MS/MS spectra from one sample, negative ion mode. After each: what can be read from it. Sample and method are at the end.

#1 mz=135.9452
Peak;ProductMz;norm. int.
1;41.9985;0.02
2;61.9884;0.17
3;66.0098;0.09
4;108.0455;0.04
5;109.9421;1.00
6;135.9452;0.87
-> Likely inorganic or metal-containing ion. Retention time: 188 s. Collision energy 77.

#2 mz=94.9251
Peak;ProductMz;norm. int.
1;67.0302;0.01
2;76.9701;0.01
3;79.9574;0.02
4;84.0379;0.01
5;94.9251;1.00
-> Likely inorganic or metal-containing ion. This scan alone may not settle the call. Retention time: 199 s. Collision energy 77.

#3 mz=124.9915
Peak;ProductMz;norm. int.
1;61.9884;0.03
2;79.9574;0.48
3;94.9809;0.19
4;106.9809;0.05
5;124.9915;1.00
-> [M-H]- of C2H6O4S, probably Isethionic acid, O=S(=O)(O)CCO. Likely class: Organic sulfonic acids and derivatives. Retention time: 188 s. Collision energy 77.
Peak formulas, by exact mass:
  94.9809 CH3O3S- loss of CH2O
  106.9809 C2H3O3S- loss of H2O
  124.9915 C2H5O4S- precursor
Chance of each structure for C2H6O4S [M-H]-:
  Isethionic acid, O=S(=O)(O)CCO 89%
  none of these 11%

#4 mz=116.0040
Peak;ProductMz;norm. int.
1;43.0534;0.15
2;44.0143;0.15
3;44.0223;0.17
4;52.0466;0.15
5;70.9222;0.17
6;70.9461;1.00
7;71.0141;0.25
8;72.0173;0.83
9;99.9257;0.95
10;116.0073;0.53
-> Losses from the precursor: C2H7N to 70.9461. Formula: undetermined. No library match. Retention time: 198 s. Collision energy 77.

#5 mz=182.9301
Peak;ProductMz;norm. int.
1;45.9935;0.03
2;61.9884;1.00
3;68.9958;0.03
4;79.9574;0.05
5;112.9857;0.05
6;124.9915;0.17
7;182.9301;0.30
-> Likely inorganic or metal-containing ion. This scan alone may not settle the call. Retention time: 194 s. Collision energy 77.

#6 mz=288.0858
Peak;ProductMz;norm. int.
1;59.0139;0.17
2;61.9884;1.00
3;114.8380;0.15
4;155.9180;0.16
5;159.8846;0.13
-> By mass alone: 59.0139 C2H3O2-. Candidate ion formulas, none certain: C9H19ClNO7- (score 0.18, explains 55%); C8H19NO8P- (score 0.18, explains 55%). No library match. Retention time: 213 s. Collision energy 77.

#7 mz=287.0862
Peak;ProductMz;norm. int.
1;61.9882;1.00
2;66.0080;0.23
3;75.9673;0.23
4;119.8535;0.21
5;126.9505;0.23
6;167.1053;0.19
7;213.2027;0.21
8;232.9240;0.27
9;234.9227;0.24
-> Ion formula probably C15H15N2O2S-. Another ion of the same compound would help confirm this. Much of the strong signal is not assigned to this ion. The spectrum may be mixed. Retention time: 208 s. Collision energy 77.

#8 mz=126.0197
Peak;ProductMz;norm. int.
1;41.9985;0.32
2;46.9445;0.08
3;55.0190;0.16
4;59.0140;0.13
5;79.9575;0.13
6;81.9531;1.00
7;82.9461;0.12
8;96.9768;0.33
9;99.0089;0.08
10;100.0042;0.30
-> C5H4NO3-; most likely C5H5NO3 as [M-H]-. No structure assigned. Much of the strong signal is not assigned to this ion. The spectrum may be mixed. Retention time: 196 s. Collision energy 77.

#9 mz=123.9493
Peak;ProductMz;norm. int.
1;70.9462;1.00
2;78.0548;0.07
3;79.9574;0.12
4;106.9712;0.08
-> Likely inorganic or metal-containing ion. Retention time: 202 s. Collision energy 77.

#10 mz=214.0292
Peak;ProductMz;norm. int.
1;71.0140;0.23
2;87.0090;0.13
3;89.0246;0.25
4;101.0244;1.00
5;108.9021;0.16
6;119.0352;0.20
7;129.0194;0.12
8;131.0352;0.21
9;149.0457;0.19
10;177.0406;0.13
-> By mass alone: 101.0244 C4H5O3-, 87.0090 C3H3O3-, 71.0140 C3H3O2-. Formula: undetermined. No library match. The spectrum may be mixed. Retention time: 200 s. Collision energy 77.

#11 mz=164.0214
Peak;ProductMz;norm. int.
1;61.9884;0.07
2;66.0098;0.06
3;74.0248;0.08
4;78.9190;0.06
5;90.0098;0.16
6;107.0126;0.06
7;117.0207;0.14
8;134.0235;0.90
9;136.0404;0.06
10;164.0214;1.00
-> Ion formula C5H2N5O2-; adduct and structure open. Retention time: 192 s. Collision energy 77.

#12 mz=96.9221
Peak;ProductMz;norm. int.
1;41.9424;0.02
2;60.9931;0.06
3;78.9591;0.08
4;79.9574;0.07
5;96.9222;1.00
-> Likely inorganic or metal-containing ion. This scan alone may not settle the call. The spectrum may be mixed. Retention time: 198 s. Collision energy 77.

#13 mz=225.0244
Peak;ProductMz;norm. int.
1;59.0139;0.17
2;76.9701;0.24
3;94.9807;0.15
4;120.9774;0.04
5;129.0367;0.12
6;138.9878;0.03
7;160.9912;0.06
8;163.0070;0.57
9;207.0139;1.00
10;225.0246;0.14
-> Losses from the precursor: H2O to 207.0139. By mass alone: 59.0139 C2H3O2-. Formula: undetermined. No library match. Retention time: 211 s. Collision energy 77.

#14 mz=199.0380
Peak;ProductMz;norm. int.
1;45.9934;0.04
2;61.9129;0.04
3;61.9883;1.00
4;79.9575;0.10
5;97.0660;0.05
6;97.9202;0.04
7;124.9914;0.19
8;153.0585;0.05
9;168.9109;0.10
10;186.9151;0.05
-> Ion formula probably C6H12ClO5-. Another ion of the same compound would help confirm this. Much of the strong signal is not assigned to this ion. Retention time: 195 s. Collision energy 77.

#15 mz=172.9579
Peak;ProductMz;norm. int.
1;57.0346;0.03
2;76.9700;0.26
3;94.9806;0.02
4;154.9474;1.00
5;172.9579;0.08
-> Likely inorganic or metal-containing ion. Retention time: 189 s. Collision energy 77.

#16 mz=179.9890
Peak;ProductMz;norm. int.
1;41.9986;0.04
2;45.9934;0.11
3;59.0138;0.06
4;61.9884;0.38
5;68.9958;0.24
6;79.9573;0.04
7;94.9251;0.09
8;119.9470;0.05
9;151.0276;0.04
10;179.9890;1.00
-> Formula: undetermined. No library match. Retention time: 191 s. Collision energy 77.

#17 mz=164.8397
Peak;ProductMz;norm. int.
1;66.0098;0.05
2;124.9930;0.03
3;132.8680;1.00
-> Likely inorganic or metal-containing ion. The spectrum may be mixed. Retention time: 201 s. Collision energy 77.

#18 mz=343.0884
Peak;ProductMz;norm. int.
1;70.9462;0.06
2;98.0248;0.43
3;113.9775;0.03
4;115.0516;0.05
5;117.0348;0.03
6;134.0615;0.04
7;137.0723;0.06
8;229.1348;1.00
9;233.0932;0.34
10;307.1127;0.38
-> [M+Cl]- of C15H20N2O3S, probably benzylpenilloic acid, CC1(C)SC(CNC(=O)Cc2ccccc2)NC1C(=O)O. Another ion of the same compound would help confirm this. Retention time: 214 s. Collision energy 77.
Peak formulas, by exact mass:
  98.0248 C4H4NO2-
  115.0516 C4H7N2O2-
  137.0723 C7H9N2O-
  229.1348 C14H17N2O-
  233.0932 C12H13N2O3-
  307.1127 C15H19N2O3S- loss of HCl

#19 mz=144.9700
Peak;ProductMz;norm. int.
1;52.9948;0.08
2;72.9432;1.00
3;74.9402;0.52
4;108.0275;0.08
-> Likely inorganic or metal-containing ion. Retention time: 201 s. Collision energy 77.

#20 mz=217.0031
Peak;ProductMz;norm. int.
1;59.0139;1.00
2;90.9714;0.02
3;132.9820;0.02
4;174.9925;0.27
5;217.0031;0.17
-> Losses from the precursor: C2H2O to 174.9925. By mass alone: 59.0139 C2H3O2-. Formula: undetermined. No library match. Retention time: 189 s. Collision energy 77.

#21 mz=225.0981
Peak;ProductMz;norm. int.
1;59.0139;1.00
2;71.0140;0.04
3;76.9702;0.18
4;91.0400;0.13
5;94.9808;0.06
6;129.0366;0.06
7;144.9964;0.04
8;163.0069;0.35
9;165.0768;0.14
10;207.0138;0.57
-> C8H17O7-; most likely C6H14O5 as [M+CH3COO]-. No structure assigned. Retention time: 206 s. Collision energy 77.
Peak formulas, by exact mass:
  59.0139 C2H3O2-
  71.0140 C3H3O2-
  91.0400 C3H7O3-
  165.0768 C6H13O5- loss of C2H4O2
Chance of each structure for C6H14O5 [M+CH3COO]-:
  Diglycerol, OCC(O)COCC(O)CO 34%
  2-(2,3-dihydroxypropoxy)propane-1,3-diol, OCC(O)COC(CO)CO 4%
  none of these 62%

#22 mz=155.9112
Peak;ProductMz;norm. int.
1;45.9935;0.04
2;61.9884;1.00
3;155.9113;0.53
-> Likely inorganic or metal-containing ion. This scan alone may not settle the call. Retention time: 198 s. Collision energy 77.

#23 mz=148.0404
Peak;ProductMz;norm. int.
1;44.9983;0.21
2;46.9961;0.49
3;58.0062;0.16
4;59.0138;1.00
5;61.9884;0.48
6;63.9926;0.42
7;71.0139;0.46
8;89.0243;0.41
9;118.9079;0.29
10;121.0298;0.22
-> Formula: undetermined. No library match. The spectrum may be mixed. Retention time: 193 s. Collision energy 77.

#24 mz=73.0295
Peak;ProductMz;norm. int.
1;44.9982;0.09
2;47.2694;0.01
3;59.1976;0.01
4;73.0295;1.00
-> Ion formula C3H5O2-; adduct and structure open. This scan alone may not settle the call. Retention time: 192 s. Collision energy 77.
Peak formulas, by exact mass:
  44.9982 CHO2- loss of C2H4
  73.0295 C3H5O2- precursor
Chance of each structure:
  propionate, CCC(=O)O as [M-H]- 9%
  Hydroxyacetone, CC(=O)CO as [M-H]- 5%
  Methyl acetate, COC(C)=O as [M-H]- 3%
  Glycerol, OCC(O)CO as [M-H-H2O]- 3%
  none of these 80%

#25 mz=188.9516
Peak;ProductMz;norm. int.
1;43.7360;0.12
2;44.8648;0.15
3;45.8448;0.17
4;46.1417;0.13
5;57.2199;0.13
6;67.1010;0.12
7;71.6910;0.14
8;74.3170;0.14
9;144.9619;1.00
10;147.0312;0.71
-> C7H3Cl2O2-; most likely C7H4Cl2O2 as [M-H]-. No structure assigned. Much of the strong signal is not assigned to this ion. Retention time: 208 s. Collision energy 77.

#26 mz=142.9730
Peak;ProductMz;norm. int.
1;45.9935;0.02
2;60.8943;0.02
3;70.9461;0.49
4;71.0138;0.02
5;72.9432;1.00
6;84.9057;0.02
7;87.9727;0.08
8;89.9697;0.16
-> Likely inorganic or metal-containing ion. Retention time: 204 s. Collision energy 77.

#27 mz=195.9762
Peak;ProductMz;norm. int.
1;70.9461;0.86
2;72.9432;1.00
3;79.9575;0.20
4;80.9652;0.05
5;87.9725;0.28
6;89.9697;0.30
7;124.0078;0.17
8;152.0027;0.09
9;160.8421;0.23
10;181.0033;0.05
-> Likely inorganic or metal-containing ion. Retention time: 209 s. Collision energy 77.

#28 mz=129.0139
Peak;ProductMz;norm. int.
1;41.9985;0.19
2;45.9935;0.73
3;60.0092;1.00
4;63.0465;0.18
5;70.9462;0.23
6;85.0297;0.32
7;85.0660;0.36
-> Formula: undetermined. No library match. The spectrum may be mixed. Retention time: 201 s. Collision energy 77.

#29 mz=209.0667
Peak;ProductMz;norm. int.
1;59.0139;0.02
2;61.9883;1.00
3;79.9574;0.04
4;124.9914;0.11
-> Ion formula probably C7H13O7-. Much of the strong signal is not assigned to this ion. Retention time: 190 s. Collision energy 77.

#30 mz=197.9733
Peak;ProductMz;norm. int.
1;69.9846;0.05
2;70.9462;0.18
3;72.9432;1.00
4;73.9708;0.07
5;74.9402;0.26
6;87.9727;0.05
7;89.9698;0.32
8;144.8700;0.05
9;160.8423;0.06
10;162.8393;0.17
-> Likely inorganic or metal-containing ion. Retention time: 205 s. Collision energy 77.

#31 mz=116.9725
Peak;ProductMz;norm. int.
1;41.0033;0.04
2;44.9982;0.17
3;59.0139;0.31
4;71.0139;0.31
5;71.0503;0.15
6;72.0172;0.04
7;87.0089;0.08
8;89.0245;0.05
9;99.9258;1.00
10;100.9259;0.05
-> Formula: undetermined. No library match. The spectrum may be mixed. Retention time: 194 s. Collision energy 77.

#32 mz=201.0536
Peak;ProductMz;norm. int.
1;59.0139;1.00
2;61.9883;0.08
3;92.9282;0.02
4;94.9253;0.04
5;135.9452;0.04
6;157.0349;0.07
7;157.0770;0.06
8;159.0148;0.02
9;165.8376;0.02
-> Ion formula probably C6H14ClO5-. Another ion of the same compound would help confirm this. Retention time: 196 s. Collision energy 77.
Peak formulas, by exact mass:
  59.0139 C2H3O2-

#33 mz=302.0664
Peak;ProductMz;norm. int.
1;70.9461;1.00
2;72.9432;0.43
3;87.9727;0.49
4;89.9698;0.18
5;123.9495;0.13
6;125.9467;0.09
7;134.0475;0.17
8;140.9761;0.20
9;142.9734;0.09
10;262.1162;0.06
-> Likely inorganic or metal-containing ion. Retention time: 210 s. Collision energy 77.

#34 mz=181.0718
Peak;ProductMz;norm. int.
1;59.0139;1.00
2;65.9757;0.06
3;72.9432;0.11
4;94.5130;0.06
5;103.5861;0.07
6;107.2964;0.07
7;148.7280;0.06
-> C6H13O6-; most likely C6H14O6 as [M-H]-. No structure assigned. Retention time: 211 s. Collision energy 77.
Peak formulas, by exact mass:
  59.0139 C2H3O2-
Chance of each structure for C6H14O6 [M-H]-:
  Mannitol, OCC(O)C(O)C(O)C(O)CO 30%
  none of these 70%

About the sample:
Species: Mus musculus
Instrument: Thermo orbitrap exploris 240
This injection: genotype: MBC knockout; time: 6 h; treatment: 13C-labelled BCAA (Leu, Ile, Val) tracer; material: differentiated brown adipocytes; Cell
Study: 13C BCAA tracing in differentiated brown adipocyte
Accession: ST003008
